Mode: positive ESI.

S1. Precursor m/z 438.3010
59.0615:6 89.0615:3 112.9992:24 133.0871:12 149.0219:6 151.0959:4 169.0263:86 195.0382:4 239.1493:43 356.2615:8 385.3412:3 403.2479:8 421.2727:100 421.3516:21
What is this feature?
Fragments with one fitting formula: 133.0871 C6H13O3+, 59.0615 C2H7N2+. Tentative formulas, best first: C21H45NO6P+, score 0.15. tR 3.4 min.

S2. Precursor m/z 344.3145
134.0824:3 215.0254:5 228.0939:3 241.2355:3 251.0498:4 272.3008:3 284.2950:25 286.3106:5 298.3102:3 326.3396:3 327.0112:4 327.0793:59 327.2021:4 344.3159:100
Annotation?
Losses from the precursor: C2H4O2 to 284.2950. Fragments with one fitting formula: 134.0824 C5H12NO3+. tR 3.5 min.

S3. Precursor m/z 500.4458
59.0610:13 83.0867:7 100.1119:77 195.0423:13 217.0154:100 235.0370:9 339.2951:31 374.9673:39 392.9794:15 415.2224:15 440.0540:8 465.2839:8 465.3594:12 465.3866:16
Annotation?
Fragments with one fitting formula: 100.1119 C6H14N+, 83.0867 C6H11+, 59.0610 C2H7N2+. tR 3.5 min.

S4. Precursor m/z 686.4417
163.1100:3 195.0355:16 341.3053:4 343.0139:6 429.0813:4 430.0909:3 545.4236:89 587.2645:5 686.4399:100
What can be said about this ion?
Losses from the precursor: C2H8NO4P to 545.4236. Tentative formulas, best first: C35H64N3O8S+, score 0.22. tR 3.7 min.

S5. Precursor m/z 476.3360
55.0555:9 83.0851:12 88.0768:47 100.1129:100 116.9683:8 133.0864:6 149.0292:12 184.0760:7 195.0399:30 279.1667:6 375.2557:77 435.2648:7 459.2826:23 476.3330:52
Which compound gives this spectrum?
Fragments with one fitting formula: 100.1129 C6H14N+, 88.0768 C4H10NO+, 83.0851 C6H11+, 55.0555 C4H7+. Tentative formulas, best first: C28H46NO5+, score 0.46. tR 3.7 min.

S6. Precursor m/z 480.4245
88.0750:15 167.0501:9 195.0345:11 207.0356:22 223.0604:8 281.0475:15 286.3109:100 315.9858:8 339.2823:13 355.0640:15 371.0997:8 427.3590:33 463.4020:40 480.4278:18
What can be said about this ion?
Fragments with one fitting formula: 88.0750 C4H10NO+. tR 3.7 min.

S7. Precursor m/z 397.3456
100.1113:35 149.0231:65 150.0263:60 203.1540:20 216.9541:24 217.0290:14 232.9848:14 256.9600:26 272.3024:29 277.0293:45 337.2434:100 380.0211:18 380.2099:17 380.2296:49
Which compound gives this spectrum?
Ion formula probably C28H45O+. This ion alone may not settle the call. tR 3.8 min.

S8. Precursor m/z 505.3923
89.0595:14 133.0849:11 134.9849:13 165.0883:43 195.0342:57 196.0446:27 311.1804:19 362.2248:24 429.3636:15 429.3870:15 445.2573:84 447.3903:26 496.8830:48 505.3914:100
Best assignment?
Fragments with one fitting formula: 89.0595 C4H9O2+. Often a marker: 89.0595 (polyethylene glycol unit); isomers are possible. tR 3.9 min.

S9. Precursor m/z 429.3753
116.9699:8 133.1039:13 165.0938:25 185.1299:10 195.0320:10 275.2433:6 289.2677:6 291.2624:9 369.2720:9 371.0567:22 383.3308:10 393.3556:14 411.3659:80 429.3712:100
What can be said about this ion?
Losses from the precursor: H2O to 411.3659, 2 H2O to 393.3556. Tentative formulas, best first: C26H53O2S+, score 0.12. tR 4.0 min.

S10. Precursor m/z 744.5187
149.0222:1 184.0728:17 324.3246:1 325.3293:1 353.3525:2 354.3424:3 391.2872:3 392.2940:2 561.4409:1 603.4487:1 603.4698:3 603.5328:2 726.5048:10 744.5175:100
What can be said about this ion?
Likely the lipid PC 32:3;O (C40H74NO9P, [M+H]+). tR 4.1 min.
Peak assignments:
184.0728 C5H15NO4P+
391.2872 C24H39O4+
603.5328 C39H71O4+
726.5048 C40H73NO8P+ (loss of H2O)
744.5175 C40H75NO9P+ precursor

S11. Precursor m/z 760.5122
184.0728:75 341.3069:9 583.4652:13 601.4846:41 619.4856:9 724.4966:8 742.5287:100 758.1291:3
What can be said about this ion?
Ion formula probably C40H75NO10P+. Likely class: Glycerophospholipids. tR 4.1 min.
Peak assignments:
184.0728 C5H15NO4P+
341.3069 C21H41O3+
601.4846 C38H65O5+
619.4856 C38H68O4P+
724.4966 C40H71NO8P+ (loss of 2 H2O)

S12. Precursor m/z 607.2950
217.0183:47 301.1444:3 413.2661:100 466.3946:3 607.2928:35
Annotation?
Tentative formulas, best first: C26H48NaO14+, score 0.14. tR 4.2 min.

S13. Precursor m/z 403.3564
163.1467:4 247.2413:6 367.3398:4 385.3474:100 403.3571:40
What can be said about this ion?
Ion C27H47O2+, likely [M+H]+ of C27H46O2; structure open. Likely class: Steroids and steroid derivatives. tR 4.4 min.
Peak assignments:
247.2413 C18H31+
385.3474 C27H45O+ (loss of H2O)
403.3571 C27H47O2+ precursor
Possible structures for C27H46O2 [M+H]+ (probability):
0.10 5Alpha-Cholestan-3Beta-Ol-6-One, CC(C)CCCC(C)C1CCC2C3CC(=O)C4CC(O)CCC4(C)C3CCC12C
0.07 7alpha-Hydroxycholesterol, CC(C)CCCC(C)C1CCC2C3C(O)C=C4CC(O)CCC4(C)C3CCC12C
0.05 4beta-hydroxy-cholesterol (LMST01010014), CC(C)CCCC(C)C1CCC2C3CC=C4C(O)C(O)CCC4(C)C3CCC12C
0.78 something else

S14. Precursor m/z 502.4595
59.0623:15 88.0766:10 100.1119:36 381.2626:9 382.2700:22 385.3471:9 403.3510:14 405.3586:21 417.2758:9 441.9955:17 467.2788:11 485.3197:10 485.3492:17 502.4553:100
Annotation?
Fragments with one fitting formula: 100.1119 C6H14N+, 88.0766 C4H10NO+. tR 4.4 min.

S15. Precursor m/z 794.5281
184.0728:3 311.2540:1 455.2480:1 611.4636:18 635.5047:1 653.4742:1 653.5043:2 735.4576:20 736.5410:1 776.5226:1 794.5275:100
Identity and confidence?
Ion formula probably C42H78NNaO9P+. tR 4.5 min.
Peak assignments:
735.4576 C39H69NaO9P+ (loss of C3H9N)
776.5226 C42H76NNaO8P+ (loss of H2O)
794.5275 C42H78NNaO9P+ precursor

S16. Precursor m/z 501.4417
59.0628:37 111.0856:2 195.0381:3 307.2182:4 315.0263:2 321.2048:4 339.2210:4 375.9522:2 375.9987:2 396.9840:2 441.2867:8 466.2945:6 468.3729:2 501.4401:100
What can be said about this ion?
Ion formula probably C32H57N2O2+. This ion alone may not settle the call. tR 4.8 min.

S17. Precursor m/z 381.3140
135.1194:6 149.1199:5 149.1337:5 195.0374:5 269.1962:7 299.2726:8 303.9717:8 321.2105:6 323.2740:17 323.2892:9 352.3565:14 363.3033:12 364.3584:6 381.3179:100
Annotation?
Losses from the precursor: H2O to 363.3033. Fragments with one fitting formula: 149.1337 C11H17+. tR 4.9 min.

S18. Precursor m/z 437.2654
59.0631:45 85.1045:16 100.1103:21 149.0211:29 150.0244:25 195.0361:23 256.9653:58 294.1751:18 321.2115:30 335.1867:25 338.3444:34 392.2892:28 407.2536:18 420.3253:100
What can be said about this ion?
Not annotated. tR 5.0 min.

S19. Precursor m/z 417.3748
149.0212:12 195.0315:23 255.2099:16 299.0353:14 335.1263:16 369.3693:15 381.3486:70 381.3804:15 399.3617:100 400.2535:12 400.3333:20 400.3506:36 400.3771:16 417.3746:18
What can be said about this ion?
Ion formula probably C28H49O2+. tR 5.0 min.

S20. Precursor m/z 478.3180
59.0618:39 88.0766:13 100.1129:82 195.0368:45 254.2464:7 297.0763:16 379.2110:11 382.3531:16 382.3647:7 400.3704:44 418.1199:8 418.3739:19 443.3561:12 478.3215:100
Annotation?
Fragments with one fitting formula: 100.1129 C6H14N+, 88.0766 C4H10NO+. tR 5.0 min.

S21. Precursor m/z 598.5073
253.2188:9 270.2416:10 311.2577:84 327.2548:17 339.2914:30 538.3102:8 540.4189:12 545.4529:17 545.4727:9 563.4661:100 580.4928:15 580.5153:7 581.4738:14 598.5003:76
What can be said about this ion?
Tentative formulas, best first: C35H68NO6+, score 0.73. Top candidate: [M+H]+ of C35H67NO6. If C35H68NO6+: fragments: 580.4928 C35H66NO5+, 563.4661 C35H63O5+, 339.2914 C21H39O3+, 327.2548 C19H35O4+, 311.2577 C19H35O3+, 253.2188 C16H29O2+. tR 5.0 min.

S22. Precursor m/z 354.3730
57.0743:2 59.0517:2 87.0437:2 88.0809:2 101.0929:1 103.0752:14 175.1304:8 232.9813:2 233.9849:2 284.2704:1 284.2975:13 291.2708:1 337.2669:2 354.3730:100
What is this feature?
Ion C23H48NO+, likely [M+H]+ of C23H47NO; structure open. tR 5.1 min.

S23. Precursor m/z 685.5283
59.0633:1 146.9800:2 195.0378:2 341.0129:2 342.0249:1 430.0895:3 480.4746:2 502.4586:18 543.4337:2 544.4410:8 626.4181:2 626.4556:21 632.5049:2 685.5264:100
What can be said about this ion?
Ion C36H75N2NaO6P+, likely [M+Na]+ of C36H75N2O6P; structure open. tR 5.1 min.
Peak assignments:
626.4556 C33H66NNaO6P+ (loss of C3H9N)
685.5264 C36H75N2NaO6P+ precursor

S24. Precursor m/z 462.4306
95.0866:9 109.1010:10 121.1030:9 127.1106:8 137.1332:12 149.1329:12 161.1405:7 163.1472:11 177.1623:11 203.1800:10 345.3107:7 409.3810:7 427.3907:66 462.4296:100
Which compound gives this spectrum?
Fragments with one fitting formula: 161.1405 C6H17N4O+, 149.1329 C11H17+, 137.1332 C10H17+, 109.1010 C8H13+, 95.0866 C7H11+. tR 5.2 min.

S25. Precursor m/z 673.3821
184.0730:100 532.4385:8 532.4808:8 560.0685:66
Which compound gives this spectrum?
A weak lead: PS 27:5, C33H54NO10P, [M+NH4]+. tR 5.2 min.
Peak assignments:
184.0730 C5H15NO4P+

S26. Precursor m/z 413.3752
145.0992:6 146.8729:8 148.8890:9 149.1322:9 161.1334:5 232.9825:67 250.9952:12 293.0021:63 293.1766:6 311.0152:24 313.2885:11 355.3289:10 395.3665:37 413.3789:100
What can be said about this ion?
Losses from the precursor: H2O to 395.3665. Fragments with one fitting formula: 161.1334 C12H17+, 149.1322 C11H17+. tR 5.5 min.

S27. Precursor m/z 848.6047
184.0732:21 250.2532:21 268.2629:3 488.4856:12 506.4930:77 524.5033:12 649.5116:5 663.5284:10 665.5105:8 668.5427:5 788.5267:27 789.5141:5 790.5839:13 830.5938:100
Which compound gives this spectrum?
Composition C45H86NO13+; not identified further. tR 5.6 min.
Peak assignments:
184.0732 C9H12O4+•
250.2532 C17H32N+
488.4856 C33H62NO+
506.4930 C33H64NO2+
524.5033 C33H66NO3+
788.5267 C42H76O13+•

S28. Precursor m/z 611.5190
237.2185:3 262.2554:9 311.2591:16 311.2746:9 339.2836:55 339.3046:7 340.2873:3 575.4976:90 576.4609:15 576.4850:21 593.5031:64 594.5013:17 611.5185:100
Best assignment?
Losses from the precursor: H2O + NH3 to 576.4850, 2 H2O to 575.4976. tR 5.7 min.

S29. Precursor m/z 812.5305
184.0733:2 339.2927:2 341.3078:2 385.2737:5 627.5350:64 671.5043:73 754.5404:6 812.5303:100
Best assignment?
Ion formula probably C47H75NO8P+. Likely class: Glycerophospholipids. tR 5.9 min.
Peak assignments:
627.5350 C41H71O4+
671.5043 C45H67O4+
812.5303 C47H75NO8P+ precursor

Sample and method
Species: Homo sapiens
Sample: material: cultured liver cells; strain: Huh-7; method: positive mode QTOF
Study: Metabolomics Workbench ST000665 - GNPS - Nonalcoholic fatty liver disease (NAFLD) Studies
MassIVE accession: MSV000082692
